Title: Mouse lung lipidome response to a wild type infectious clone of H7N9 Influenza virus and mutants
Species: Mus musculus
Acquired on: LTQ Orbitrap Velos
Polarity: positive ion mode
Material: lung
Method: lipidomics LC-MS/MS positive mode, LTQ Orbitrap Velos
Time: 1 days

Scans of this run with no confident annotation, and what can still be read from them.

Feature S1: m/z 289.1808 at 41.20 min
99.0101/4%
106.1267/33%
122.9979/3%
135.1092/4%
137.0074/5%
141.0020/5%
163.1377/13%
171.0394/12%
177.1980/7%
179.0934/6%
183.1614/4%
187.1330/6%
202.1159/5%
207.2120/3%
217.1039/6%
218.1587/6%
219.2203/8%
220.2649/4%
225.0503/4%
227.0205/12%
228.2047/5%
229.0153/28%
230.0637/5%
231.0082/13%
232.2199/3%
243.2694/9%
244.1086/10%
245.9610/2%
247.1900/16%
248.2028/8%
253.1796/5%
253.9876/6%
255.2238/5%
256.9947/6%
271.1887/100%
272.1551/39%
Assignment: Precursor loses NH3 to 272.1551.

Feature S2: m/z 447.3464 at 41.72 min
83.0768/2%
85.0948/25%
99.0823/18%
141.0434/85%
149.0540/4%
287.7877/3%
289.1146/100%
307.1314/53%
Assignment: Best ion formula, uncertain: C28H47O4+. Some main peaks are unassigned, so the spectrum may be mixed.

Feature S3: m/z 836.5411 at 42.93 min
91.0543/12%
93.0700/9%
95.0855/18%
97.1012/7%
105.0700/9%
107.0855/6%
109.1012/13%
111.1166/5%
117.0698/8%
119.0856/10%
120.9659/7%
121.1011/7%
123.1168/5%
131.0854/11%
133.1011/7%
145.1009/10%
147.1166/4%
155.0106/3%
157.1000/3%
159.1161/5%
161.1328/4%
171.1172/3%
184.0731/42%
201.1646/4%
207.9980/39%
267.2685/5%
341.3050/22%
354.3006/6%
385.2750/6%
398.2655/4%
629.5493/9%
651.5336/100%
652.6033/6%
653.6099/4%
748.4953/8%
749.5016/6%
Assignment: A weak lead: PS 40:6, C46H78NO10P, [M+H]+. Confidence 0.69.

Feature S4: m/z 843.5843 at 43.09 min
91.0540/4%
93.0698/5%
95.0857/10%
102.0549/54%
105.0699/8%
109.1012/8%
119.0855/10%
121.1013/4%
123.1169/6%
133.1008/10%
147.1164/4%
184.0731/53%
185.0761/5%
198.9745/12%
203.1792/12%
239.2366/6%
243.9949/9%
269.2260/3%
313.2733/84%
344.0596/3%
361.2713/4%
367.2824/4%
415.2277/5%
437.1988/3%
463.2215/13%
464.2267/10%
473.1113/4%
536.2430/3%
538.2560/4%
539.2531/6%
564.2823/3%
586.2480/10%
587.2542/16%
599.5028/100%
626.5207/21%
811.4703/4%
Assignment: By mass alone: 133.1008 C10H13+, 119.0855 C9H11+, 105.0699 C8H9+, 102.0549 C4H8NO2+, 95.0857 C7H11+.

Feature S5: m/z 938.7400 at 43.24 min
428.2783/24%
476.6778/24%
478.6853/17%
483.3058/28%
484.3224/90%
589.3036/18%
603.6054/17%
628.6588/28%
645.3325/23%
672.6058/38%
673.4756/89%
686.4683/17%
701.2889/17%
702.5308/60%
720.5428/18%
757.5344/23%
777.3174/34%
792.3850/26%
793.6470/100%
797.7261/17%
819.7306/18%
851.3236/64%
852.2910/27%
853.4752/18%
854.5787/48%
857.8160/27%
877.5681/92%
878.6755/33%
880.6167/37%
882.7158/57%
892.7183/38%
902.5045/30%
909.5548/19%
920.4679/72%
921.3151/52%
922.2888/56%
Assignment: Best ion formula, uncertain: C58H100NO8+. This ion alone may not settle the call. Some main peaks are unassigned, so the spectrum may be mixed.

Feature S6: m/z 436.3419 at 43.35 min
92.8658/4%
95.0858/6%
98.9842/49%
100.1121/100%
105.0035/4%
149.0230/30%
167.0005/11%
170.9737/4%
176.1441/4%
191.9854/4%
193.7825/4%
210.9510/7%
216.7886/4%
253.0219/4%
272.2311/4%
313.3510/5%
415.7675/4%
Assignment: By mass alone: 100.1121 C6H14N+, 95.0858 C7H11+.

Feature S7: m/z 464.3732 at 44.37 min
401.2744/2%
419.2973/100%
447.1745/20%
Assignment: Best ion formula, uncertain: C28H50NO4+. This scan alone may not settle the call. Some main peaks are unassigned, so the spectrum may be mixed.

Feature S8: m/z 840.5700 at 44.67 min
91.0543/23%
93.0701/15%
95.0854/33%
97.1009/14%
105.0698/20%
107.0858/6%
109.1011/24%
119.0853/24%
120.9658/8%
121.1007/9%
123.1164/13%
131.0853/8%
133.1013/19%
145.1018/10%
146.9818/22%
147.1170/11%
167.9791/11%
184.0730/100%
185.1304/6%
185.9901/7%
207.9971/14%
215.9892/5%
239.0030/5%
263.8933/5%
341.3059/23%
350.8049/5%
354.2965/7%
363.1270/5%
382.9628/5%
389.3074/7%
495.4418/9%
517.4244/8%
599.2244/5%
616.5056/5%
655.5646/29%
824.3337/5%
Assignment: Probably PS 40:4, C46H82NO10P, as [M+H]+. Confidence 0.76.

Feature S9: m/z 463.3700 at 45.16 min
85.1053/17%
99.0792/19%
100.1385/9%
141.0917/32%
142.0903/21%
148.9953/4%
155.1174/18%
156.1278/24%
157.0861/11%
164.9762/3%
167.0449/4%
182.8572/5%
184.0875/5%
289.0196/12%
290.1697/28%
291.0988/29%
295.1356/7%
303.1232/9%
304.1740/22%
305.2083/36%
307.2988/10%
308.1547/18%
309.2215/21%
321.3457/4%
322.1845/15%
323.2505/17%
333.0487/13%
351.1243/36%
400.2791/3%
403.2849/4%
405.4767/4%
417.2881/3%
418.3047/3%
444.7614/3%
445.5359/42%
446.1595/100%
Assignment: By mass alone: 157.0861 C8H13O3+, 141.0917 C8H13O2+.

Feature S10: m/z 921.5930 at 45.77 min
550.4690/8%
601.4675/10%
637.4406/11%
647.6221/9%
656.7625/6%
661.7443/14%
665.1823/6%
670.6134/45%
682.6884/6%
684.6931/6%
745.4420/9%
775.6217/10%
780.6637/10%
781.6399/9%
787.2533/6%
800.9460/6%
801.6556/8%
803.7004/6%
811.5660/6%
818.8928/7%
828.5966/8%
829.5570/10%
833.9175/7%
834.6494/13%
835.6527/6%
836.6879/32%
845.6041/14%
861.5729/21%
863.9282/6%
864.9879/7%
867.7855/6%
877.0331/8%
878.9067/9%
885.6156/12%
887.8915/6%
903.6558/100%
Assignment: Precursor loses HCl to 885.6156, C2H4O2 to 861.5729.

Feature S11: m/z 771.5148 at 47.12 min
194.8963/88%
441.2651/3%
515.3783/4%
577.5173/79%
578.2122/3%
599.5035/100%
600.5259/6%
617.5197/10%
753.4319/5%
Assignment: Best ion formula, uncertain: C42H76O10P+.

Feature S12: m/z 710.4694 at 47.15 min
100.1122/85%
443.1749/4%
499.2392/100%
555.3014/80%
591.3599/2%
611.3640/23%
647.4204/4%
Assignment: By mass alone: 100.1122 C6H14N+. Formula candidates: C35H68NO13+ 0.17.

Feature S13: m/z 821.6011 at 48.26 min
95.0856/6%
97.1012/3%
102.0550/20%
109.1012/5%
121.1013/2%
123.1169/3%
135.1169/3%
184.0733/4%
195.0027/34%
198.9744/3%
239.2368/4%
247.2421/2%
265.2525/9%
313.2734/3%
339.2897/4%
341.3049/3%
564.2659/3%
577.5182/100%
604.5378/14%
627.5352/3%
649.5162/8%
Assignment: By mass alone: 102.0550 C4H8NO2+, 95.0856 C7H11+.

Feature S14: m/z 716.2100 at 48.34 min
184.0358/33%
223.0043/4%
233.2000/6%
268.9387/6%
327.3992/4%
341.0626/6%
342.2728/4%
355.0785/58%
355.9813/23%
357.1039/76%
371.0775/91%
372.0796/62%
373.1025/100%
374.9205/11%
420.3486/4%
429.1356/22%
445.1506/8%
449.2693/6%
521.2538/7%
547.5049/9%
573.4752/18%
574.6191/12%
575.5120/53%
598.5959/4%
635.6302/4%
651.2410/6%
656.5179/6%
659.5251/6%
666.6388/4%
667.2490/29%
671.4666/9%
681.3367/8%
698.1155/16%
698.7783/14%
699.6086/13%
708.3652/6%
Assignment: Unknown.

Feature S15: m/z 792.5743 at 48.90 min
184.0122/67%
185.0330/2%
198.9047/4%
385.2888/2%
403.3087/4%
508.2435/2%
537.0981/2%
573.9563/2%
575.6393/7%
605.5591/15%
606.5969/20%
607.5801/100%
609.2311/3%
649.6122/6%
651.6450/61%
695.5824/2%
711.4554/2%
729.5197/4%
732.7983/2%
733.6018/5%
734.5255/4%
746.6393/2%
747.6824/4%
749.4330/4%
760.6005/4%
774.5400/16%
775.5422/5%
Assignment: Probably PS 36:0, C42H82NO10P, as [M+H]+. This scan alone may not settle the call. Confidence 0.87.

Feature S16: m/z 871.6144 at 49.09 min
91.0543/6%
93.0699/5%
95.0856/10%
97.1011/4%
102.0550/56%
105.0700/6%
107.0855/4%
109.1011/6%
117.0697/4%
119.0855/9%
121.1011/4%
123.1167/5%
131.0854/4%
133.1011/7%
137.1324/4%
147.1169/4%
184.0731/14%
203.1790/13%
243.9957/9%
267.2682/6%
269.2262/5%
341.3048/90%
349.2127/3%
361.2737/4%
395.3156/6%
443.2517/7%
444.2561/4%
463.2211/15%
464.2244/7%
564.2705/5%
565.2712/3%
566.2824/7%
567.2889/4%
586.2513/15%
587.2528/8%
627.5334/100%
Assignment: By mass alone: 133.1011 C10H13+, 119.0855 C9H11+, 102.0550 C4H8NO2+, 95.0856 C7H11+, 91.0543 C7H7+.
